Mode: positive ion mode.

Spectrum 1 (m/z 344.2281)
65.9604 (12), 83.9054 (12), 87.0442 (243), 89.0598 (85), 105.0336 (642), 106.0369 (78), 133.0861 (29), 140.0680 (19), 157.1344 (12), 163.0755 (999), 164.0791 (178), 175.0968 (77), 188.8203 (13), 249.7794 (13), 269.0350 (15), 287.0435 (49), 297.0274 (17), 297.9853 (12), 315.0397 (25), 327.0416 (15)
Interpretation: Likely heptaethylene glycol, OCCOCCOCCOCCOCCOCCOCCO (C14H30O8, [M+NH4]+). Estimated probability 0.72. It comes off at 76 s.
Candidates for C14H30O8 [M+NH4]+, with the chance of each: heptaethylene glycol, OCCOCCOCCOCCOCCOCCOCCO (0.72); none of these (0.28)
Assigned peaks: 175.0968 C8H15O4+; 163.0755 C10H11O2+; 105.0336 C7H5O+; 89.0598 C4H9O2+ (*CCOCCO); 87.0442 C4H7O2+

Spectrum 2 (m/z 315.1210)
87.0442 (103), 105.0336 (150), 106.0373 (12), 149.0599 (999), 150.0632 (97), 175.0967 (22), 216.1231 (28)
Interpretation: Likely Diethylene glycol dibenzoate, O=C(OCCOCCOC(=O)c1ccccc1)c1ccccc1 (C18H18O5, [M+H]+). Estimated probability 0.84. It comes off at 75 s.
Candidates for C18H18O5 [M+H]+, with the chance of each: Diethylene glycol dibenzoate, O=C(OCCOCCOC(=O)c1ccccc1)c1ccccc1 (0.84); none of these (0.16)
Assigned peaks: 149.0599 C9H9O2+ (*CCOC(=O)c1ccccc1); 105.0336 C7H5O+ benzoyl; 87.0442 C4H7O2+

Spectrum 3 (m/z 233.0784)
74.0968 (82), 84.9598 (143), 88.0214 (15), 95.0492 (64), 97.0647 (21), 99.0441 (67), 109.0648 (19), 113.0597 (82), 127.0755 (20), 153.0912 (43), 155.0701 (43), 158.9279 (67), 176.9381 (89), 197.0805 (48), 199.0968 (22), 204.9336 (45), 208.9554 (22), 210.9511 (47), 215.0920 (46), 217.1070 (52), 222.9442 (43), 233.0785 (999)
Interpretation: Ion formula probably C11H14NaO4+. This scan alone may not settle the call. It comes off at 71 s.

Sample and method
Species: Homo sapiens
Acquired on: Q Exactive
Time: day 0
Method: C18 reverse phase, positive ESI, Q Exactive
Extract: ethanol-water (9:1)
Material: oral cavity swab
Keywords: SEED, untargeted metabolomics, fecal
